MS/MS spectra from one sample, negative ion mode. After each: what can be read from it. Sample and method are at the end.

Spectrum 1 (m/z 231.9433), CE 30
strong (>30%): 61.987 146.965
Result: Likely inorganic or metal-containing ion. RT 13.9 min.

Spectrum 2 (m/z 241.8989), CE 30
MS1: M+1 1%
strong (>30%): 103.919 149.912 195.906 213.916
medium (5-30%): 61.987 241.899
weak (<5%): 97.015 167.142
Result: Likely inorganic or metal-containing ion. RT 13.9 min.

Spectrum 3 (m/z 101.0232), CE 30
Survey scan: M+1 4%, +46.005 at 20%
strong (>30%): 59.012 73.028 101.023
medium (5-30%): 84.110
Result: Best ion formula, uncertain: C4H5O3-. A better scan would help confirm this. RT 13.9 min.
Assigned peaks: 59.012 C2H3O2- (loss of C2H2O); 73.028 C3H5O2- (loss of CO); 101.023 C4H5O3- precursor

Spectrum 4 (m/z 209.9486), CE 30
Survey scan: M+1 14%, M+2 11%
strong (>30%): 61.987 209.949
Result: Likely inorganic or metal-containing ion. RT 13.9 min.

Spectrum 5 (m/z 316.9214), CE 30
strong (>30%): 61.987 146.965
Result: Likely inorganic or metal-containing ion. RT 13.9 min.

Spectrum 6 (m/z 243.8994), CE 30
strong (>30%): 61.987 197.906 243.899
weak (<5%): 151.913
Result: Likely inorganic or metal-containing ion. A better scan would help confirm this. RT 13.9 min.

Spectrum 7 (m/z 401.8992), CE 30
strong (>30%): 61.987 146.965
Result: Likely inorganic or metal-containing ion. RT 13.9 min.

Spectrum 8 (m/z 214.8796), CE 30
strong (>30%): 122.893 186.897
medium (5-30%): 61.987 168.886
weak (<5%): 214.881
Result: Likely inorganic or metal-containing ion. RT 14.0 min.

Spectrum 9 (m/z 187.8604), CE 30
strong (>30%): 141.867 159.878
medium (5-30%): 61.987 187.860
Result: Likely inorganic or metal-containing ion. RT 14.0 min.

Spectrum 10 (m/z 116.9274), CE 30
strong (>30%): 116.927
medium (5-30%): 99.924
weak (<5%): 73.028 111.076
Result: Likely inorganic or metal-containing ion. A better scan would help confirm this. RT 14.0 min.

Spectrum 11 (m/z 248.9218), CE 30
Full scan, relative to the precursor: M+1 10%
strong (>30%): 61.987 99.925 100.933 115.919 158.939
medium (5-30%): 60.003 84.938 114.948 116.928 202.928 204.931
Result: Likely inorganic or metal-containing ion. RT 14.0 min.

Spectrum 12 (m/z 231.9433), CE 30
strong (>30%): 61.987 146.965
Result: Likely inorganic or metal-containing ion. RT 14.0 min.

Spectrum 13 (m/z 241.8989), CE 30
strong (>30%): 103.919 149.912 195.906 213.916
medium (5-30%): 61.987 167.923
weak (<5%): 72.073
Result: Likely inorganic or metal-containing ion. RT 14.0 min.

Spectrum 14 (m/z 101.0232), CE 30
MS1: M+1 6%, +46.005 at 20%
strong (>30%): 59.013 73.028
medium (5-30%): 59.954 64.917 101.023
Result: Best ion formula, uncertain: C4H5O3-. RT 14.0 min.
Assigned peaks: 59.013 C2H3O2- (loss of C2H2O); 73.028 C3H5O2- (loss of CO); 101.023 C4H5O3- precursor

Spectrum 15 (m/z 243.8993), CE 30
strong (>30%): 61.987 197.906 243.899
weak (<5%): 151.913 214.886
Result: Likely inorganic or metal-containing ion. A better scan would help confirm this. RT 14.0 min.

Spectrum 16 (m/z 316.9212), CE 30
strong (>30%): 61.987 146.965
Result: Likely inorganic or metal-containing ion. RT 14.0 min.

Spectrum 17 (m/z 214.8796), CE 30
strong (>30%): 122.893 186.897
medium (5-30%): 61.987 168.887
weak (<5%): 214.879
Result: Likely inorganic or metal-containing ion. RT 14.0 min.

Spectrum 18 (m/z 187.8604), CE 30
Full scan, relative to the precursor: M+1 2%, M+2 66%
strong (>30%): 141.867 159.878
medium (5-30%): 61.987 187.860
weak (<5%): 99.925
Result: Likely inorganic or metal-containing ion. RT 14.0 min.

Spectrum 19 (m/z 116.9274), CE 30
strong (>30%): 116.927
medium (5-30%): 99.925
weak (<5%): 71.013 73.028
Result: Likely inorganic or metal-containing ion. A better scan would help confirm this. RT 14.0 min.

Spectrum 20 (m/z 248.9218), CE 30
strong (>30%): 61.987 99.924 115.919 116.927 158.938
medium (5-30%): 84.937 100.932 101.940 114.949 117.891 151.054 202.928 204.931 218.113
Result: Likely inorganic or metal-containing ion. RT 14.0 min.

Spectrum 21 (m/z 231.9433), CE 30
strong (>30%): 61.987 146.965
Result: Likely inorganic or metal-containing ion. RT 14.0 min.

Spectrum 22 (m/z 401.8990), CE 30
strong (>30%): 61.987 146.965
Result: Reads as salt cluster ion (N5O15Na4-). RT 14.0 min.

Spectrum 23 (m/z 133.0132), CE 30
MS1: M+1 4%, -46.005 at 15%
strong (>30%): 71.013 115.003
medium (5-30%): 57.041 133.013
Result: The ion is C4H5O5-. A better scan would help confirm this. RT 14.0 min.
Assigned peaks: 71.013 C3H3O2- (loss of CH2O3); 115.003 C4H3O4- (loss of H2O); 133.013 C4H5O5- precursor

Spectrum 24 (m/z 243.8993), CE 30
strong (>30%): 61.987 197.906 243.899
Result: Likely inorganic or metal-containing ion. A better scan would help confirm this. RT 14.1 min.

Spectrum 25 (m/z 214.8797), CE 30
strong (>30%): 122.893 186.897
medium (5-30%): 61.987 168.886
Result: Likely inorganic or metal-containing ion. RT 14.1 min.

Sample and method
Species: Arabidopsis thaliana
MS platform: Thermo Q Exactive HF hybrid Orbitrap
This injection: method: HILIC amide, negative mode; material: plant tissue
Study: Arabidopsis Nit1 knockout metabolomics
